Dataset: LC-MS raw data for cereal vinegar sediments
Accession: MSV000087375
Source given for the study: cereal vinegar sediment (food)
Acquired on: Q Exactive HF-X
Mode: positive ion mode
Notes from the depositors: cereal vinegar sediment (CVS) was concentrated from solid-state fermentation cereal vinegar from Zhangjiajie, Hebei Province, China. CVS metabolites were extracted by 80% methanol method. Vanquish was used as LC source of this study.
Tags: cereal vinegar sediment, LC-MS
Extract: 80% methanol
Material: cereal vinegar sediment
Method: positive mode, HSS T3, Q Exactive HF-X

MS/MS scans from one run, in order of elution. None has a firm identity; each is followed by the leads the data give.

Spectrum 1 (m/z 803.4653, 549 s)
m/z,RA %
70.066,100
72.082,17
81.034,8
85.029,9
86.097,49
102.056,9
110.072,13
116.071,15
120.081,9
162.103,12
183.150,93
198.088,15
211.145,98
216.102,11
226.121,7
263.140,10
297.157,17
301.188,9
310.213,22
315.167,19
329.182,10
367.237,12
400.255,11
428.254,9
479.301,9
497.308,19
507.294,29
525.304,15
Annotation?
Best ion formula, uncertain: C39H63N8O10+. Estimated probability 0.56.

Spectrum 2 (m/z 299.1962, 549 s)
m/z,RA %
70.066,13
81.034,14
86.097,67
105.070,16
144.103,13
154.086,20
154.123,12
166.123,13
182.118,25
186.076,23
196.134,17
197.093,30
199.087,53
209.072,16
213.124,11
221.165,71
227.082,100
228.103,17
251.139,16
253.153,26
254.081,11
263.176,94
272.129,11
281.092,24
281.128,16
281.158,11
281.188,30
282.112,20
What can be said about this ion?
Precursor loses 2 H2O to 263.176. Small ions: 144.103 C7H14NO2+, 105.070 C8H9+, 86.097 C5H12N+, 81.034 C5H5O+, 70.066 C4H8N+.

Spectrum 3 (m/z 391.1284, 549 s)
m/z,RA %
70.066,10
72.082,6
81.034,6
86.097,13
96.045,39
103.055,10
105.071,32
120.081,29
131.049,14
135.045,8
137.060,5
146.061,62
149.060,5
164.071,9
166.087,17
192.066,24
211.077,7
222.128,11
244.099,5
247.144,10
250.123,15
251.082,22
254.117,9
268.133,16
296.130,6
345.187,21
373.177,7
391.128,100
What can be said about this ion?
Small ions: 120.081 C8H10N+, 105.071 C8H9+, 96.045 C5H6NO+, 86.097 C5H12N+, 70.066 C4H8N+. Ranked ion formulas (unconfirmed): C14H23N4O7S+ (91% of fragment height).

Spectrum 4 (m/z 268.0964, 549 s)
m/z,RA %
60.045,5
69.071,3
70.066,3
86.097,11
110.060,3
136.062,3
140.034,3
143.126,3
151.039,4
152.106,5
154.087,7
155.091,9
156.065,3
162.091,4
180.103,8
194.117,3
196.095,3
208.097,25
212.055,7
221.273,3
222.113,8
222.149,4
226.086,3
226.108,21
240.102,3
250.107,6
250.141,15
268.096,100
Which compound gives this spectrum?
Precursor loses CO to 240.102, C2H2O to 226.086. Small ions: 154.087 C8H12NO2+, 86.097 C5H12N+, 70.066 C4H8N+, 69.071 C5H9+, 60.045 C2H6NO+.

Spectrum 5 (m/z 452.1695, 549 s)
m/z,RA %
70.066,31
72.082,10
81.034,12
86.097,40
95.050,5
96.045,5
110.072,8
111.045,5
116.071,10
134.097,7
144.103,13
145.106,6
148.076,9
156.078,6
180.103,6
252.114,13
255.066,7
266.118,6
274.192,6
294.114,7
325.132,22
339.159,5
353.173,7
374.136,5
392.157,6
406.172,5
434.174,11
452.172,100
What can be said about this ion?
Ranked ion formulas (unconfirmed): C17H30N3O9S+ (91% of fragment height). Top candidate: [M+H]+ of C17H29N3O9S. Under C17H30N3O9S+: main product ions: 325.132 C13H25O7S+, 86.097 C5H12N+, 70.066 C4H8N+.

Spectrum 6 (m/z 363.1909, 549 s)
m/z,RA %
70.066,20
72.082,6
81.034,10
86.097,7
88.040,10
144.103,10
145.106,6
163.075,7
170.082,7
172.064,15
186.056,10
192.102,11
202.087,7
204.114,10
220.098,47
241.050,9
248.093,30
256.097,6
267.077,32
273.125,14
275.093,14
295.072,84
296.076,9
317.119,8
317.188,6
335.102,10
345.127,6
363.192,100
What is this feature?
Small ions: 170.082 C8H12NO3+, 144.103 C7H14NO2+, 88.040 C3H6NO2+, 81.034 C5H5O+, 70.066 C4H8N+.

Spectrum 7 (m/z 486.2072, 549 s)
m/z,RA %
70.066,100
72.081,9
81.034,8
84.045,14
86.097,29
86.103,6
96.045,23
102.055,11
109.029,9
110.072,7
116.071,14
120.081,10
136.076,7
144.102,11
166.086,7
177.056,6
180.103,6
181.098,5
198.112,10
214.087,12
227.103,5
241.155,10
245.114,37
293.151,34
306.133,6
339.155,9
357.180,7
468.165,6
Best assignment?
Small ions: 116.071 C5H10NO2+, 96.045 C5H6NO+, 86.097 C5H12N+, 84.045 C4H6NO+, 70.066 C4H8N+.

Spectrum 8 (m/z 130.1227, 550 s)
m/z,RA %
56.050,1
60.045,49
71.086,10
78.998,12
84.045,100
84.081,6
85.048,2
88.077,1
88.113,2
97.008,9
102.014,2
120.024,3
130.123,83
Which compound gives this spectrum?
C7H16NO+; most likely C7H15NO as [M+H]+. No structure assigned.

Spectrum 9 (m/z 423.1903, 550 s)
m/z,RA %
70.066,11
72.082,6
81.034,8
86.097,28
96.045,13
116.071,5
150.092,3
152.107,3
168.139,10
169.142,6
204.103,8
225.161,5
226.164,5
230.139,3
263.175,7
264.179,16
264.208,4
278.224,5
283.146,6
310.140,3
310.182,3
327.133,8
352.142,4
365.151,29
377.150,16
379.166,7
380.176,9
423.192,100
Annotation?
Precursor loses C2H6O to 377.150. Small ions: 168.139 C10H18NO+, 96.045 C5H6NO+, 86.097 C5H12N+, 81.034 C5H5O+, 70.066 C4H8N+.

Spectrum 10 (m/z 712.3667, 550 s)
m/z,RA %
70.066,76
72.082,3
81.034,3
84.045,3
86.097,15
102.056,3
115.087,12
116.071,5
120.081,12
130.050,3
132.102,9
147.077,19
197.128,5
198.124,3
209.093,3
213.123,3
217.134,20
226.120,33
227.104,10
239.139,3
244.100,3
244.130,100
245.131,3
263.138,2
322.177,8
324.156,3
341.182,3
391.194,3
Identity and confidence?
Small ions: 147.077 C5H11N2O3+, 120.081 C8H10N+, 115.087 C5H11N2O+, 86.097 C5H12N+, 70.066 C4H8N+.

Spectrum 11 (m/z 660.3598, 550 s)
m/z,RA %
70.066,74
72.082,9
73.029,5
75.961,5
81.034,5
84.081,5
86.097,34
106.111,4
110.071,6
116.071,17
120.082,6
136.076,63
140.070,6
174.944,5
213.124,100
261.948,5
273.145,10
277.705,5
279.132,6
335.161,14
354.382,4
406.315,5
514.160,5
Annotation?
Small ions: 136.076 C8H10NO+, 116.071 C5H10NO2+, 86.097 C5H12N+, 72.082 C4H10N+, 70.066 C4H8N+.

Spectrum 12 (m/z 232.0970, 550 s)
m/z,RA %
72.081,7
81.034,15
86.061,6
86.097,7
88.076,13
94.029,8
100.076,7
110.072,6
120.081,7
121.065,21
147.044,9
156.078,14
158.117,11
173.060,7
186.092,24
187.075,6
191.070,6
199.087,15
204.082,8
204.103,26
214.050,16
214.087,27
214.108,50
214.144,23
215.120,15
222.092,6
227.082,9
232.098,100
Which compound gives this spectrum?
Precursor loses H2O to 214.087, CO to 204.103, CH3NO to 187.075, CH2O2 to 186.092. Best ion formula, uncertain: C13H14NO3+.

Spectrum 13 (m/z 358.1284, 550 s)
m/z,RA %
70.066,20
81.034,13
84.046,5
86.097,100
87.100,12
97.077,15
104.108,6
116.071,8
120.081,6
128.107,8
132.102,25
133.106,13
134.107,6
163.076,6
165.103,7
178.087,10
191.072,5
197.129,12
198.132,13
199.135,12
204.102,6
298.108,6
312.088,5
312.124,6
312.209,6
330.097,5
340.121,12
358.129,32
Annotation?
Precursor loses H2O to 340.121. Main product ions: 340.121 C19H18NO5+, 86.097 C5H12N+, 81.034 C5H5O+, 70.066 C4H8N+. Best ion formula, uncertain: C19H20NO6+. Estimated probability 0.57.

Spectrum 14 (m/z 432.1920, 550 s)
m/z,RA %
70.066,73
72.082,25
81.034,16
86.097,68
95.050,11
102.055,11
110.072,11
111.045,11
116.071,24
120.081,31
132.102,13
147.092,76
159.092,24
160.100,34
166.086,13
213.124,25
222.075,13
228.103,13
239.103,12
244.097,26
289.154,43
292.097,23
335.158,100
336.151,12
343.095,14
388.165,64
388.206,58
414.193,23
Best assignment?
Small ions: 147.092 C9H11N2+, 120.081 C8H10N+, 86.097 C5H12N+, 72.082 C4H10N+, 70.066 C4H8N+.

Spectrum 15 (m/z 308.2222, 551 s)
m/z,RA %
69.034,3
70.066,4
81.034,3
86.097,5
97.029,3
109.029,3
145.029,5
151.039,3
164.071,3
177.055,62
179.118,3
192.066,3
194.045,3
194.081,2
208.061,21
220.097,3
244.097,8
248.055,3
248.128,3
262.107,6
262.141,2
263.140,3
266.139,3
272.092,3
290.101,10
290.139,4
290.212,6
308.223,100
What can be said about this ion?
Small ions: 109.029 C6H5O2+, 86.097 C5H12N+, 70.066 C4H8N+.

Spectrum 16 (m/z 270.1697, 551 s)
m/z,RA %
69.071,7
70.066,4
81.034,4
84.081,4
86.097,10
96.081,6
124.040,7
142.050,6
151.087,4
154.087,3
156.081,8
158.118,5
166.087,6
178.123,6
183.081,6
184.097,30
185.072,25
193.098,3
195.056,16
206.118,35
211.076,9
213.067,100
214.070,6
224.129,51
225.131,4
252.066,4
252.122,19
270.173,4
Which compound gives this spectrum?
Precursor loses C2H6O to 224.129. Small ions: 142.050 C6H8NO3+, 124.040 C6H6NO2+, 96.081 C6H10N+, 86.097 C5H12N+, 69.071 C5H9+.

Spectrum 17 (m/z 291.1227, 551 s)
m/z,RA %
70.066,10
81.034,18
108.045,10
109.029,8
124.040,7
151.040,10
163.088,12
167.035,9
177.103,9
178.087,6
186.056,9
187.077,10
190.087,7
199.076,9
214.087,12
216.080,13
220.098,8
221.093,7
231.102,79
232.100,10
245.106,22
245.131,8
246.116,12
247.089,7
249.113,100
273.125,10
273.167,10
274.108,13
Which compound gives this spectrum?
Precursor loses C2H2O to 249.113, C2H4O2 to 231.102. Small ions: 124.040 C6H6NO2+, 109.029 C6H5O2+, 108.045 C6H6NO+, 81.034 C5H5O+, 70.066 C4H8N+.

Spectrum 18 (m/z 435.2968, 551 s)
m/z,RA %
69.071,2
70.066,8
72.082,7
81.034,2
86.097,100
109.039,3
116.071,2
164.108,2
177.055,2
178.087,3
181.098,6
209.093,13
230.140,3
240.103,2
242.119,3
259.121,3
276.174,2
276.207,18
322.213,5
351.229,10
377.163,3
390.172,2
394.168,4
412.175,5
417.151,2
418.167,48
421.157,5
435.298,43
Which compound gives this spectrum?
Small ions: 86.097 C5H12N+, 72.082 C4H10N+, 70.066 C4H8N+.

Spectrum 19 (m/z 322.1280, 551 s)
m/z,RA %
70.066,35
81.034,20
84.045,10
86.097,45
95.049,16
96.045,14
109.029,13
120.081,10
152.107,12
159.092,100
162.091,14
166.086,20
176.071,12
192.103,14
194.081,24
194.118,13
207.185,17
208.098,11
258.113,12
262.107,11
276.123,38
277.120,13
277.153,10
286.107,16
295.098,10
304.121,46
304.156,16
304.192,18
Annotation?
Precursor loses 2 H2O to 286.107, CH2O2 to 276.123, CH2O2 + H2O to 258.113, C6H10O4 to 176.071. Ion formula C16H20NO6+; adduct and structure open. This scan alone may not settle the call. Estimated probability 0.92.
